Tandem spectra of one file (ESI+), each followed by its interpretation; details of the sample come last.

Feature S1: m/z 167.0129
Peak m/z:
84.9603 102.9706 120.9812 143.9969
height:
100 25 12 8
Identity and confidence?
Reads as inorganic or metal-containing ion. (p = 0.80). Observed at 159 s.

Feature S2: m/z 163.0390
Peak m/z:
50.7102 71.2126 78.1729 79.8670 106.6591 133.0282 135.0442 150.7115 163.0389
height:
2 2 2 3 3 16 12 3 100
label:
- - - - - [C8H5O2+] [C8H7O2+] - [precursor]
Which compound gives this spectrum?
Ion formula C9H7O3+; adduct and structure open. (p = 0.97). Observed at 1 s.

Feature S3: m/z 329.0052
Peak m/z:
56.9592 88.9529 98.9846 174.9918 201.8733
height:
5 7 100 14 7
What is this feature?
Ion formula probably C9H19Cl3O4P+. The selected precursor is its M+2 isotope peak. Observed at 562 s.

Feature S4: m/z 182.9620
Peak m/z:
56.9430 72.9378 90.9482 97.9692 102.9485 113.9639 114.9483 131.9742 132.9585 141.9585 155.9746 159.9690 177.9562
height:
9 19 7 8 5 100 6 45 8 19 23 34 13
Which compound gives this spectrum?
Reads as inorganic or metal-containing ion. (p = 0.80). Observed at 881 s.

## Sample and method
Mass spectrometer: orbitrap Q-Exactive focus
Sample: run type: blank
Project: 2107 absorption Pueraria montana lobata
Tags: Isoflavones, Pueraria montana var. lobata, intestinal permeability, intestinal biotransformation, Ussing chamber, untargeted mass spectrometry
